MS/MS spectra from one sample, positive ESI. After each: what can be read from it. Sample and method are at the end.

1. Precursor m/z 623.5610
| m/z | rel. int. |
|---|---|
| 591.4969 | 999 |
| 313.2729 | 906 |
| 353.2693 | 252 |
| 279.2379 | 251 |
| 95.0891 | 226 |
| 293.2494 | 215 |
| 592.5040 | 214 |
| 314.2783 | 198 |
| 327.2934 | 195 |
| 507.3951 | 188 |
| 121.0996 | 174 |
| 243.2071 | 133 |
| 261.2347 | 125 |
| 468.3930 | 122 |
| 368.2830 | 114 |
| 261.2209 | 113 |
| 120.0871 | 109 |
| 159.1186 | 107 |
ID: Best ion formula, uncertain: C39H75O5+. Much of the strong signal is not assigned to this ion. Observed at 8.5 min.

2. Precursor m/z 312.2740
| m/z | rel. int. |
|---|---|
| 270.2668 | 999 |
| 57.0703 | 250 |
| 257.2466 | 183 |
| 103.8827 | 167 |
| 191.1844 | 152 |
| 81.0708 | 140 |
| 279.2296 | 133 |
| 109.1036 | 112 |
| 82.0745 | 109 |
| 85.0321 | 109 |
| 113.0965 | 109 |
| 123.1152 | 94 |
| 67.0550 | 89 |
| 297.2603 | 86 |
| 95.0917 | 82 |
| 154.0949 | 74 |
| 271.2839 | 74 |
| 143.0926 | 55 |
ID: Small ions: 143.0926 C5H11N4O+, 67.0550 C5H7+, 57.0703 C4H9+. Formula: undetermined. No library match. Observed at 8.5 min.

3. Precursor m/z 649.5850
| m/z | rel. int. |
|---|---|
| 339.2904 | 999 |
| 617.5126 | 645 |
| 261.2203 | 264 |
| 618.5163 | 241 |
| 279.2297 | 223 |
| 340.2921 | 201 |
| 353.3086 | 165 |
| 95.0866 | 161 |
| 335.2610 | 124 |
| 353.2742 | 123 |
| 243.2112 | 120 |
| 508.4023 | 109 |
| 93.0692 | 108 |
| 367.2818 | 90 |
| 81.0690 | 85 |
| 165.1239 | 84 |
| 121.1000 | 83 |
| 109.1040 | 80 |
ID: Small ions: 165.1239 C6H17N2O3+. Formula: undetermined. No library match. Observed at 8.5 min.

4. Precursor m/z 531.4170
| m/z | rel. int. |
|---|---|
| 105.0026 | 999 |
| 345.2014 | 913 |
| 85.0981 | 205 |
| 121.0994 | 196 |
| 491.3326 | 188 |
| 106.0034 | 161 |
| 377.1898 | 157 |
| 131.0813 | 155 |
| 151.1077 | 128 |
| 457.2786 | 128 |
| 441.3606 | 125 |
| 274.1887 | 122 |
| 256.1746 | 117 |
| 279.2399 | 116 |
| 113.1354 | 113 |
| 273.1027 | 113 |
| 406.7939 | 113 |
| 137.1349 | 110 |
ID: Small ions: 151.1077 C5H15N2O3+, 131.0813 C5H11N2O2+. Formula: undetermined. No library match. Observed at 8.5 min.

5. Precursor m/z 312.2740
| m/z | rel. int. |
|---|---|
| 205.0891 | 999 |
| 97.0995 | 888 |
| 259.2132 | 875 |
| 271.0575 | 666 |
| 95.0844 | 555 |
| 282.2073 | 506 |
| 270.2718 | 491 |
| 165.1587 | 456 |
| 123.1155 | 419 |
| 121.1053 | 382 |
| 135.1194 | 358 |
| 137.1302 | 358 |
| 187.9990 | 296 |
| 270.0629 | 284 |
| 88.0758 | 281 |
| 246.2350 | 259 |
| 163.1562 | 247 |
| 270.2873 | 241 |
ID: Small ions: 163.1562 C6H19N4O+, 88.0758 C4H10NO+. Formula: undetermined. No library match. Observed at 8.5 min.

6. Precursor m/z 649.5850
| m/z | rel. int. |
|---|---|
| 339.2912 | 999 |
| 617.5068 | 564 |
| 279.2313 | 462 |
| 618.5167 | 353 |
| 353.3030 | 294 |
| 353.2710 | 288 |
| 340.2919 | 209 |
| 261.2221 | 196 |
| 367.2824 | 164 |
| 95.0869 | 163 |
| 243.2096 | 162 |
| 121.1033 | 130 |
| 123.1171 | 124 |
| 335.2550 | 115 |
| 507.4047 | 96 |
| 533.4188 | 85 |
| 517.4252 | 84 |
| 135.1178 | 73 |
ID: Small ions: 135.1178 C10H15+, 123.1171 C9H15+. Formula: undetermined. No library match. Observed at 8.5 min.

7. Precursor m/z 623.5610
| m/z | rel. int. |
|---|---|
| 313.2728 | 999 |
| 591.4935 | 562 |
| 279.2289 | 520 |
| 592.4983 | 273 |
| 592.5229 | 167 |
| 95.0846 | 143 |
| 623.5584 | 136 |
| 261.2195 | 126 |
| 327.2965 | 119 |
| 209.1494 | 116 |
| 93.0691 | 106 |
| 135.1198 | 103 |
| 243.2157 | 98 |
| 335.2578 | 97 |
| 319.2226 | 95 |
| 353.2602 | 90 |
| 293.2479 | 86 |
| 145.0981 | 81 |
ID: Best ion formula, uncertain: C39H75O5+. Observed at 8.5 min.

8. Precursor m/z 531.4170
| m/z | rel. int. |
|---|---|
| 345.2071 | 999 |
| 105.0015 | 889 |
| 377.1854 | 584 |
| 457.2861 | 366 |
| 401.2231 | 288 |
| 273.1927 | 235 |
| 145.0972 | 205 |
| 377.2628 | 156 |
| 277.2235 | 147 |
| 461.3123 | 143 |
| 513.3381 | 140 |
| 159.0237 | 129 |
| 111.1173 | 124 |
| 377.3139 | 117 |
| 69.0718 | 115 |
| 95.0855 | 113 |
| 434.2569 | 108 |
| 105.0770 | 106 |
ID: Best ion formula, uncertain: C32H55N2O4+. Observed at 8.5 min.

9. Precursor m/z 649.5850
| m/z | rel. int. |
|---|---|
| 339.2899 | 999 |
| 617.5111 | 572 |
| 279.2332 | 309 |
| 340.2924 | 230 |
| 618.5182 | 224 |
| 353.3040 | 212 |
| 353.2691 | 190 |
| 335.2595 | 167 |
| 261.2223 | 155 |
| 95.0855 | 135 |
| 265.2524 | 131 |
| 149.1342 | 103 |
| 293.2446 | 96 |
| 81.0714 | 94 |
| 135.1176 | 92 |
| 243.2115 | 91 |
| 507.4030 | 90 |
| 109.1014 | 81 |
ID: Small ions: 135.1176 C10H15+, 109.1014 C8H13+, 95.0855 C7H11+. Formula: undetermined. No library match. Observed at 8.5 min.

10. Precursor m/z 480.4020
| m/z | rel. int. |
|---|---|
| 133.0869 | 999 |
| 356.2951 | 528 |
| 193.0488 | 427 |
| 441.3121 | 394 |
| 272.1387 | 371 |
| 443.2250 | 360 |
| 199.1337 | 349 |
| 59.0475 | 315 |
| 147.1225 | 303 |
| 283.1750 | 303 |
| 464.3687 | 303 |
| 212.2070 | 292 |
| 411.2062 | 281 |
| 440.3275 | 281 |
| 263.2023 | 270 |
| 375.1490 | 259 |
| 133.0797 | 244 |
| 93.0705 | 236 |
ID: Small ions: 133.0869 C6H13O3+, 93.0705 C7H9+. Formula: undetermined. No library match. Observed at 8.5 min.

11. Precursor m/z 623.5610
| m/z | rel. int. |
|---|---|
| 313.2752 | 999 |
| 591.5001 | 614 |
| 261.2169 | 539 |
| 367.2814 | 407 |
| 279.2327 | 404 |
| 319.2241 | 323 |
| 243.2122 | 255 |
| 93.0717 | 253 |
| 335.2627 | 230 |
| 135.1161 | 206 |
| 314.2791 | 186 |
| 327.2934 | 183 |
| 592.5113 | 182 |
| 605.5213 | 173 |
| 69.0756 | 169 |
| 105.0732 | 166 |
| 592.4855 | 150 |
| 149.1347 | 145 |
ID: Best ion formula, uncertain: C39H75O5+. Observed at 8.5 min.

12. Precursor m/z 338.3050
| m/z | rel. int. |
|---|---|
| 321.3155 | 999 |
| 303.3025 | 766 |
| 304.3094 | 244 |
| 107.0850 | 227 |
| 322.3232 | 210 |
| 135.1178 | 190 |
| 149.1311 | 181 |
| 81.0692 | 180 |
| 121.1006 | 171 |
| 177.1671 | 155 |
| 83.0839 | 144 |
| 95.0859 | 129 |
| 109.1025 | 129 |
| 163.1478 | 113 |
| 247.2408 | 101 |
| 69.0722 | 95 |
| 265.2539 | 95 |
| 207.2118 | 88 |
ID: Neutral losses: C3H9NO2 to 247.2408. Small ions: 163.1478 C12H19+, 135.1178 C10H15+, 107.0850 C8H11+, 95.0859 C7H11+. Formula: undetermined. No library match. Observed at 8.6 min.

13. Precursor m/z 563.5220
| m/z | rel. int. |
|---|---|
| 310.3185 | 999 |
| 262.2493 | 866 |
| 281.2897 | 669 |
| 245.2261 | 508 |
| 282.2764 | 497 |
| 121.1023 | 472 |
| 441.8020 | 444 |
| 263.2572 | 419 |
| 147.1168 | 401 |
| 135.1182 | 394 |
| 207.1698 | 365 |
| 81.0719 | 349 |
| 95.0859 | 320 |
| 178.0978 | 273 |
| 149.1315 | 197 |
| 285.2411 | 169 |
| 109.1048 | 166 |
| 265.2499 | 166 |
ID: Small ions: 147.1168 C11H15+, 95.0859 C7H11+. Formula: undetermined. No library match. Observed at 8.6 min.

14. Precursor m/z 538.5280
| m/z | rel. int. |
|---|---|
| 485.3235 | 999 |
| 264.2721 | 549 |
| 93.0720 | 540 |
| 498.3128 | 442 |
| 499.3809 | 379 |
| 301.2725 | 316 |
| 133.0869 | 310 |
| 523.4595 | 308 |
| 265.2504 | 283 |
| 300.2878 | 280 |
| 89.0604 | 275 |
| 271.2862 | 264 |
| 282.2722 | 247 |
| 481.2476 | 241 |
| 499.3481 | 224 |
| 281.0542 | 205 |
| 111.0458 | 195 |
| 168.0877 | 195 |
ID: Small ions: 133.0869 C6H13O3+, 89.0604 C4H9O2+. Formula: undetermined. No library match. Observed at 8.6 min.

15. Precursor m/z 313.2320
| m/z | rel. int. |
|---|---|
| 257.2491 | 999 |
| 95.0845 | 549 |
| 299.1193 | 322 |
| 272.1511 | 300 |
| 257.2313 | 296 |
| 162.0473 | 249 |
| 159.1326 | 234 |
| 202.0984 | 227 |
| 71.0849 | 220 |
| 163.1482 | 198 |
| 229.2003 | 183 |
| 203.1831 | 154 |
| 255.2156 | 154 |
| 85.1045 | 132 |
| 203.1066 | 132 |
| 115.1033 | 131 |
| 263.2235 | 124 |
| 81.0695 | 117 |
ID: Small ions: 163.1482 C12H19+, 81.0695 C6H9+, 71.0849 C5H11+. Formula: undetermined. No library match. Observed at 8.6 min.

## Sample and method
Species: Lecanicillium psalliotae
Acquired on: Xevo TQ MS
Sample metadata: medium: brown rice; strain: H35
Project: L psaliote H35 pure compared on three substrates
Tags: Hyperparasite fungi
